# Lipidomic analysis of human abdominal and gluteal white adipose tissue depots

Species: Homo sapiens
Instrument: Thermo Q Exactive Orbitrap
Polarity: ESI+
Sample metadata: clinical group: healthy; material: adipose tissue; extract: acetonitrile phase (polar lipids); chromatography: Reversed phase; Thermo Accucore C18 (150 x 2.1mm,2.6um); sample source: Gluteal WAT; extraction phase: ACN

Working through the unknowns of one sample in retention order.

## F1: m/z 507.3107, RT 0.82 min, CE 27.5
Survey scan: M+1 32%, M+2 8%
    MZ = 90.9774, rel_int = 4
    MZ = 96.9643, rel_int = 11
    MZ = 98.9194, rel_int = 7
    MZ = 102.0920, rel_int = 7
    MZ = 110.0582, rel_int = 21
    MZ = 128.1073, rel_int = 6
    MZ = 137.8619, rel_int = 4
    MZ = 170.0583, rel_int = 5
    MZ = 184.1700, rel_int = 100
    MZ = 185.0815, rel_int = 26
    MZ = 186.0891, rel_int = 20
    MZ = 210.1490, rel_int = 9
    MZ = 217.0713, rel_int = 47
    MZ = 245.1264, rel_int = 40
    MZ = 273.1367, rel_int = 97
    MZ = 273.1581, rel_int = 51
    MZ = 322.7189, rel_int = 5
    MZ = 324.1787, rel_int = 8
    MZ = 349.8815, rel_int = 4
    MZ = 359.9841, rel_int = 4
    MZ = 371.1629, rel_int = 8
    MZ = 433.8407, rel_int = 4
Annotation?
Tentative composition C28H44KN4O2+. This ion alone may not settle the call.
Assigned peaks: 102.0920: C5H12NO+; 110.0582: C4H6N4+•; 128.1073: C7H14NO+; 170.0583: C6H13KNO2+; 184.1700: C11H22NO+; 185.0815: C5H14KN4O+; 186.0891: C7H17KNO2+; 210.1490: C12H20NO2+; 273.1367: C14H22KN2O+

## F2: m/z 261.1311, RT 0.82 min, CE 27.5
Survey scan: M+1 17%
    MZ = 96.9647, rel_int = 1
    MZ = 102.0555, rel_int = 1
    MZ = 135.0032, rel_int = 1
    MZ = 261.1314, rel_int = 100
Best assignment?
Tentative composition C10H22NaO6+. A better scan would help confirm this.

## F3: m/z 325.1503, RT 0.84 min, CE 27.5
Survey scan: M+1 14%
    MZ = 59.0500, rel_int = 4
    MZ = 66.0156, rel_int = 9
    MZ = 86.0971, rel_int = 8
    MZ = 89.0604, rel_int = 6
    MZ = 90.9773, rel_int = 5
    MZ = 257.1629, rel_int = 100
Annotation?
By mass alone: 89.0604 C4H9O2+, 86.0971 C5H12N+.

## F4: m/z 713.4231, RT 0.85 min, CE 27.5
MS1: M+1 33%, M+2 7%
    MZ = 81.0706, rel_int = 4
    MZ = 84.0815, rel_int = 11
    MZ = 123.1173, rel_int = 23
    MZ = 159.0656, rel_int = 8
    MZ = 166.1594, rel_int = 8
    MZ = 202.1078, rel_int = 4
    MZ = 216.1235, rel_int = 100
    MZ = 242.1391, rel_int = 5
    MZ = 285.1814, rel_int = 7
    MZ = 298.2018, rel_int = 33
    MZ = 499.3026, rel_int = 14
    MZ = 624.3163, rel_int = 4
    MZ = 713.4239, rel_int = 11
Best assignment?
Tentative composition C36H61N2O12+.
Assigned peaks: 81.0706: C6H9+; 84.0815: C5H10N+; 123.1173: C9H15+; 159.0656: C7H11O4+; 166.1594: C11H20N+; 202.1078: C9H16NO4+; 216.1235: C10H18NO4+; 242.1391: C12H20NO4+; 285.1814: C14H25N2O4+; 298.2018: C16H28NO4+; 499.3026: C25H43N2O8+; 713.4239: precursor

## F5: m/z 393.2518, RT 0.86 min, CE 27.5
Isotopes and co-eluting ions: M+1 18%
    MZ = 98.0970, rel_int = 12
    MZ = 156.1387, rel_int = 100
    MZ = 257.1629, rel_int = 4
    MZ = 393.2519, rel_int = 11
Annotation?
By mass alone: 156.1387 C9H18NO+, 98.0970 C6H12N+. Tentative formulas, best first: C18H38N2O5P+ (score 0.19, explains 100%).

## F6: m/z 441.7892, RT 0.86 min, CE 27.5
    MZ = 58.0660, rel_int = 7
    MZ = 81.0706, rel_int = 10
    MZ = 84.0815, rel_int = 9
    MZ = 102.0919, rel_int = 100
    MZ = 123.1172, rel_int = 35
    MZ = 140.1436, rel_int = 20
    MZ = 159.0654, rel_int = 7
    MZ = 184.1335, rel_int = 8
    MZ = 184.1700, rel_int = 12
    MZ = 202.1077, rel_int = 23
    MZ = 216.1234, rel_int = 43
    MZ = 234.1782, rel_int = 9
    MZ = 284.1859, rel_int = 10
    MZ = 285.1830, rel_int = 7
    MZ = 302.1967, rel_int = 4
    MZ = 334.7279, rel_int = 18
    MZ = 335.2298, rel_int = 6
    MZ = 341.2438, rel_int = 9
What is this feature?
Likely multiply charged ion. This ion alone may not settle the call. The spectrum may be mixed.

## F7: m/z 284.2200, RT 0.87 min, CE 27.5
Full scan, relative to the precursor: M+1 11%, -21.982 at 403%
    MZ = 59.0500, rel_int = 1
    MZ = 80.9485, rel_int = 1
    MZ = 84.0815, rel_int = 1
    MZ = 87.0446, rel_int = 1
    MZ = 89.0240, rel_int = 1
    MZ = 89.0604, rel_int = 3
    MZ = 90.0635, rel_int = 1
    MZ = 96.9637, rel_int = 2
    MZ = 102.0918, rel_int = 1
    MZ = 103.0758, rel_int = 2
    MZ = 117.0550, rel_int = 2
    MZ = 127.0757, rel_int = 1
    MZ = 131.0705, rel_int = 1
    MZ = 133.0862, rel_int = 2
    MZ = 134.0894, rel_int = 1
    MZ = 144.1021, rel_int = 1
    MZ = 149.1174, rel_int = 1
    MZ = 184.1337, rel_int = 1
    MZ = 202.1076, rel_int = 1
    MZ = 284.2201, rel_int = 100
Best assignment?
[M+Na]+ of C14H31NO3; best candidate, uncertain: 2-[2-(2-hydroxyethoxy)ethyl-octylamino]ethanol, CCCCCCCCN(CCO)CCOCCO. Class: Organonitrogen compounds. This ion alone may not settle the call.
Assigned peaks: 59.0500: C3H7O+; 84.0815: C5H10N+; 87.0446: C4H7O2+; 89.0240: C3H5O3+; 102.0918: C5H12NO+; 103.0758: C5H11O2+; 117.0550: C5H9O3+; 127.0757: C7H11O2+; 131.0705: C6H11O3+; 144.1021: C7H14NO2+; 149.1174: C7H17O3+; 284.2201: precursor

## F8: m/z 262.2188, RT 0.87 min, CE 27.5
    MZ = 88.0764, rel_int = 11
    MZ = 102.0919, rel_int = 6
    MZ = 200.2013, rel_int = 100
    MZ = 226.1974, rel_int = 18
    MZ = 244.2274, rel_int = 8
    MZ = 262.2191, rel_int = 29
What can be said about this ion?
By mass alone: 102.0919 C5H12NO+, 88.0764 C4H10NO+. The spectrum may be mixed.

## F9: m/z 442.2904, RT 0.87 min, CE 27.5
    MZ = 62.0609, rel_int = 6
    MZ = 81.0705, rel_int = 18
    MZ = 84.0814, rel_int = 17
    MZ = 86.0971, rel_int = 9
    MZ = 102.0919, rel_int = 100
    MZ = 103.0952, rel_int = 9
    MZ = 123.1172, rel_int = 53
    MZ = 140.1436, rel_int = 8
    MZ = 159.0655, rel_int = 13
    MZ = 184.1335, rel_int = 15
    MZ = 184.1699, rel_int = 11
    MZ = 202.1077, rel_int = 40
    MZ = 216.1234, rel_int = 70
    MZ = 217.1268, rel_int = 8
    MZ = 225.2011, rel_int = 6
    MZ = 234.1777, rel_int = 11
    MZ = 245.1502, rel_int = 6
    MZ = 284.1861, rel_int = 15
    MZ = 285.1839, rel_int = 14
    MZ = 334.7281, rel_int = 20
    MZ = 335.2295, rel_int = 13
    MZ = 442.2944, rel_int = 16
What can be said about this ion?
By mass alone: 140.1436 C9H18N+, 123.1172 C9H15+, 102.0919 C5H12NO+, 86.0971 C5H12N+, 84.0814 C5H10N+, 81.0705 C6H9+.

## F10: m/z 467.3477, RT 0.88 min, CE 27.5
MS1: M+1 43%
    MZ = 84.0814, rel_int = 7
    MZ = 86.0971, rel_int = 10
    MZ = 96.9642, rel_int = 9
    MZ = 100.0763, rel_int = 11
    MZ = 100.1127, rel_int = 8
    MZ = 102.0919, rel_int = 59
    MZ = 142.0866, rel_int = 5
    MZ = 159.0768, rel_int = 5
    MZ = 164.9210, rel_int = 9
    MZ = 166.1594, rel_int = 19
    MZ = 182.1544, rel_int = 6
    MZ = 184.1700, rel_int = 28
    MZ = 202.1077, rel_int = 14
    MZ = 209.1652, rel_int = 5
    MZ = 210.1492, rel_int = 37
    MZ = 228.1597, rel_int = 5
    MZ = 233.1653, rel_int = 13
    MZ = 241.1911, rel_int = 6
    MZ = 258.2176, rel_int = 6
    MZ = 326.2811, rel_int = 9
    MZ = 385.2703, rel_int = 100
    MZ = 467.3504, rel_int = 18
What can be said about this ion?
By mass alone: 166.1594 C11H20N+, 159.0768 C6H11N2O3+, 142.0866 C7H12NO2+, 102.0919 C5H12NO+, 100.1127 C6H14N+, 100.0763 C5H10NO+, 86.0971 C5H12N+, 84.0814 C5H10N+. Tentative formulas, best first: C26H47N2O5+ (score 0.21, explains 85%).

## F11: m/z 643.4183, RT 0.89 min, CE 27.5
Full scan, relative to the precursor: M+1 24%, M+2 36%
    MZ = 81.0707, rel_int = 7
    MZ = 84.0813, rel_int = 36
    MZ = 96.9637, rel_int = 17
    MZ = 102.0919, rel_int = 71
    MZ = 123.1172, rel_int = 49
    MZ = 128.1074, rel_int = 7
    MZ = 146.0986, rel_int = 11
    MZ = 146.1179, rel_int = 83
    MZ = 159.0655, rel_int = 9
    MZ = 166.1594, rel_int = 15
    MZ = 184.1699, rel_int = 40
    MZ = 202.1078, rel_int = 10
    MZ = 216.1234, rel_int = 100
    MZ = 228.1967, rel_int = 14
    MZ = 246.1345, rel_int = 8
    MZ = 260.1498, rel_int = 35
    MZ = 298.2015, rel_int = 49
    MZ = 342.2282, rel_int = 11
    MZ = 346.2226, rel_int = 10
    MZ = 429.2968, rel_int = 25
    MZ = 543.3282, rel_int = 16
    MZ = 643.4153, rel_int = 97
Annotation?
Tentative composition C33H59N2O10+.
Assigned peaks: 81.0707: C6H9+; 84.0813: C5H10N+; 102.0919: C5H12NO+; 123.1172: C9H15+; 128.1074: C7H14NO+; 146.1179: C7H16NO2+; 159.0655: C7H11O4+; 166.1594: C11H20N+; 184.1699: C11H22NO+; 202.1078: C9H16NO4+; 216.1234: C10H18NO4+; 228.1967: C13H26NO2+; 246.1345: C11H20NO5+; 260.1498: C12H22NO5+; 298.2015: C16H28NO4+; 342.2282: C18H32NO5+; 346.2226: C17H32NO6+; 429.2968: C22H41N2O6+; 543.3282: C27H47N2O9+; 643.4153: precursor

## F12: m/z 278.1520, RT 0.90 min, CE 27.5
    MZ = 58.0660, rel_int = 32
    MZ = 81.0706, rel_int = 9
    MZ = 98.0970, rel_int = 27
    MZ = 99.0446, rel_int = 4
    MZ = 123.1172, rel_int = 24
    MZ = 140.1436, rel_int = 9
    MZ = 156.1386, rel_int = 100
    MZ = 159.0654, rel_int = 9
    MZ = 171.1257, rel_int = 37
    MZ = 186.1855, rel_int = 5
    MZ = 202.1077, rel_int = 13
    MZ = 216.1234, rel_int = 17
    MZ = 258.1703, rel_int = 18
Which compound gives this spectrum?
By mass alone: 156.1386 C9H18NO+, 140.1436 C9H18N+, 123.1172 C9H15+, 98.0970 C6H12N+, 81.0706 C6H9+. The spectrum may be mixed.

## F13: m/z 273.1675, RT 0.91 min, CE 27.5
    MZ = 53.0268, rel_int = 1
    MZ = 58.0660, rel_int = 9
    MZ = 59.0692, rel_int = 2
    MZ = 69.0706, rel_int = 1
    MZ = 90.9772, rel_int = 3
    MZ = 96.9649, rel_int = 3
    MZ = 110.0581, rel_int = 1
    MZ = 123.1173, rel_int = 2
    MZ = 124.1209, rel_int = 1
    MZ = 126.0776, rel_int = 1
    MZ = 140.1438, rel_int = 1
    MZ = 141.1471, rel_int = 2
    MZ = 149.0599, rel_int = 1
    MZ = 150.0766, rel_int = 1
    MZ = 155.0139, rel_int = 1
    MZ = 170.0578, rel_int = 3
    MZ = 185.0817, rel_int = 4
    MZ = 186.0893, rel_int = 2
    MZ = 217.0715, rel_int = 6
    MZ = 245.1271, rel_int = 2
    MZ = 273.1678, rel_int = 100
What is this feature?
Composition C12H26NaO5+; not identified further. This ion alone may not settle the call. The spectrum may be mixed.

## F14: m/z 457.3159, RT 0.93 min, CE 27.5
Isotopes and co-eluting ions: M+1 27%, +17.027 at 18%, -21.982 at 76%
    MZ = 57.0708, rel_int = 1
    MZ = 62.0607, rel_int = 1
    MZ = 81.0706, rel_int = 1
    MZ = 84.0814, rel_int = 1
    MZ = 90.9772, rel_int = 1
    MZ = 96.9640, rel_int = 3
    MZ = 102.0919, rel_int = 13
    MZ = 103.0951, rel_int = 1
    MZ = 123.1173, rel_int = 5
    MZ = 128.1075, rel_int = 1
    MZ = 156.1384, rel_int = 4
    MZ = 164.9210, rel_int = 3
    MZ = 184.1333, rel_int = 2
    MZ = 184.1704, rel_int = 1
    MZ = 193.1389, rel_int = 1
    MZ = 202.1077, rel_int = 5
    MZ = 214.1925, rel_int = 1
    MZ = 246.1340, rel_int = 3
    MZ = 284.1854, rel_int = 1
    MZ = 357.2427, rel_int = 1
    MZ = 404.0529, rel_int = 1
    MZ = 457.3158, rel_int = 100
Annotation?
By mass alone: 128.1075 C7H14NO+, 123.1173 C9H15+, 102.0919 C5H12NO+, 84.0814 C5H10N+, 81.0706 C6H9+, 62.0607 C2H8NO+. Tentative formulas, best first: C24H42N4NaO3+ (score 0.13, explains 75%).

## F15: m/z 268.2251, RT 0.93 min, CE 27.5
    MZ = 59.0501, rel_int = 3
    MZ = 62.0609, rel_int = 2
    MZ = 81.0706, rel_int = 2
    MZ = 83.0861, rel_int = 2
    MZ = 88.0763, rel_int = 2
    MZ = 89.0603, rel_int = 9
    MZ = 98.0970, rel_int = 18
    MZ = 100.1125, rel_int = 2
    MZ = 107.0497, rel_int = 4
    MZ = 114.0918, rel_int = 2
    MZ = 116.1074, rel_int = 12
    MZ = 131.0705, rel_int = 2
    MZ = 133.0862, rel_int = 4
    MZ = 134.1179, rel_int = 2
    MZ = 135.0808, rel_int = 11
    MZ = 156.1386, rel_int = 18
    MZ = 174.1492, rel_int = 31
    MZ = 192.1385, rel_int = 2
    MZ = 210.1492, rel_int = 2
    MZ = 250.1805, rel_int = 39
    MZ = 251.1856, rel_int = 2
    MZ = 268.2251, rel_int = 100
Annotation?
By mass alone: 174.1492 C9H20NO2+, 134.1179 C6H16NO2+, 116.1074 C6H14NO+, 100.1125 C6H14N+, 89.0603 C4H9O2+. The spectrum may be mixed.

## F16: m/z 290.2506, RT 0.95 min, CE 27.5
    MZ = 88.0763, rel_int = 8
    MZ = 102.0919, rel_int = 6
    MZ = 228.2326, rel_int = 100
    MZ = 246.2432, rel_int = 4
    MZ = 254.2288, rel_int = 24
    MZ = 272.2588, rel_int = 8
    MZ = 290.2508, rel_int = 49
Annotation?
Tentative composition C16H34NO3+. What was isolated is the M+2 isotope of that ion. The spectrum may be mixed.

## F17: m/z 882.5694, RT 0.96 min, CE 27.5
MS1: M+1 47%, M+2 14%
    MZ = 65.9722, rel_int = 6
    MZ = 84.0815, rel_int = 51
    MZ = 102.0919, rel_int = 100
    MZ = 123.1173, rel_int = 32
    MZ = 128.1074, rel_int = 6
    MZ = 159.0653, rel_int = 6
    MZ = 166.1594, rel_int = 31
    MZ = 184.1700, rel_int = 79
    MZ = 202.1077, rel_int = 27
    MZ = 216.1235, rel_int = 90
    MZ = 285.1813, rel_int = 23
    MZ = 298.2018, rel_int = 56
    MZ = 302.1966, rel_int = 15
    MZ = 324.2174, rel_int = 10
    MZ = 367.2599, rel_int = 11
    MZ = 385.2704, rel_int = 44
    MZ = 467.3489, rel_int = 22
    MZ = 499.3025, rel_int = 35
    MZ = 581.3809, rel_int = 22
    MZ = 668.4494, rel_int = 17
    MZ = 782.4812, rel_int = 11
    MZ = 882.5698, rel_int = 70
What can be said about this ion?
By mass alone: 166.1594 C11H20N+, 128.1074 C7H14NO+, 123.1173 C9H15+, 102.0919 C5H12NO+, 84.0815 C5H10N+.

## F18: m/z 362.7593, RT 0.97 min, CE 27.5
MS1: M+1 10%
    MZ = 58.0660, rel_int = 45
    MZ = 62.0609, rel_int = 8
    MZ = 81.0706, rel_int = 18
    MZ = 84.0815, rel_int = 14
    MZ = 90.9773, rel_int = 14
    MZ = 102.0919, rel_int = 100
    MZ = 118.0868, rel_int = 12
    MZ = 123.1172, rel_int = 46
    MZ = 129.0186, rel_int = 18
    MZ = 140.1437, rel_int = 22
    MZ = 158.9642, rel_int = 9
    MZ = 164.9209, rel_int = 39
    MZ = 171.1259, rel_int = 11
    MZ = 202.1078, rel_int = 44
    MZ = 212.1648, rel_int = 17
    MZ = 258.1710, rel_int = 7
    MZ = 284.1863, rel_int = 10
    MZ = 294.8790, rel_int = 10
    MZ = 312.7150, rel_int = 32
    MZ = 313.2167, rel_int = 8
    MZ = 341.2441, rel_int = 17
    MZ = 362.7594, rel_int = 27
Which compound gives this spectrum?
Likely multiply charged ion. This ion alone may not settle the call.

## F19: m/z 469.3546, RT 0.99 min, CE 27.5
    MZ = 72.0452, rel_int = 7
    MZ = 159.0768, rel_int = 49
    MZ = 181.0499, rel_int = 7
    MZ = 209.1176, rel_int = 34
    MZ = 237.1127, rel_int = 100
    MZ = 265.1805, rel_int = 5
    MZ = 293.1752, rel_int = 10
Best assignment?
Tentative composition C28H45N4O2+. A better scan would help confirm this. The spectrum may be mixed.

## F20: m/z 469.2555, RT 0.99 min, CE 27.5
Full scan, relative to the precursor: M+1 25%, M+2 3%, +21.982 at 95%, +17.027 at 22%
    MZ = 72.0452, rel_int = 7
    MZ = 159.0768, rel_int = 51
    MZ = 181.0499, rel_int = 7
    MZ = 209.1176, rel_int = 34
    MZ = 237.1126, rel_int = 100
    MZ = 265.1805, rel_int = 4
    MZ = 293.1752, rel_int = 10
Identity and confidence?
Tentative formulas, best first: C23H37N2O8+ (score 0.84, explains 95%). Top candidate: [M+H]+ of C23H36N2O8. Assuming C23H37N2O8+: assigned ions: 293.1752 C17H25O4+, 265.1805 C16H25O3+, 237.1126 C13H17O4+, 209.1176 C12H17O3+, 181.0499 C9H9O4+, 159.0768 C6H11N2O3+, 72.0452 C3H6NO+.

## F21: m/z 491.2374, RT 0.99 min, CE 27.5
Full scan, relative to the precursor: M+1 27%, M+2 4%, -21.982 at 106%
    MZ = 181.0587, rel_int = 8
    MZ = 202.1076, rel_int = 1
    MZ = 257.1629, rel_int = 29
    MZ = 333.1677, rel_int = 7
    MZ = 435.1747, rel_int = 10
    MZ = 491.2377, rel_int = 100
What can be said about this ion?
Precursor loses C4H8 to 435.1747. Tentative formulas, best first: C23H36N2NaO8+ (score 0.42, explains 88%).

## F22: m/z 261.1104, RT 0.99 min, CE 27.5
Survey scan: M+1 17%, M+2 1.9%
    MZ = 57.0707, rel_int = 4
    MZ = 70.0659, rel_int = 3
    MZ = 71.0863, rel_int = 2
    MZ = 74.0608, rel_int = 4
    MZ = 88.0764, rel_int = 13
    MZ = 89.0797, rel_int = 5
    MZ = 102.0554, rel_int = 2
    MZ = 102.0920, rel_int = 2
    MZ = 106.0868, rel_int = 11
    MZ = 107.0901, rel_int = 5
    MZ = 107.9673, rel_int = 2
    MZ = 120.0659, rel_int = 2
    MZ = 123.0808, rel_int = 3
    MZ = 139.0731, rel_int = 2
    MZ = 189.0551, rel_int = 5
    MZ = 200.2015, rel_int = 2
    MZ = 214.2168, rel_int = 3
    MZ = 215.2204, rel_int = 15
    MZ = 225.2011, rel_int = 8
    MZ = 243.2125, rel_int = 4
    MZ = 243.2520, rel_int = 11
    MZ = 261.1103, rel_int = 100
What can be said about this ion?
By mass alone: 123.0808 C8H11O+, 120.0659 C4H10NO3+, 106.0868 C4H12NO2+, 102.0920 C5H12NO+, 102.0554 C4H8NO2+, 88.0764 C4H10NO+, 74.0608 C3H8NO+, 71.0863 C5H11+, 70.0659 C4H8N+.
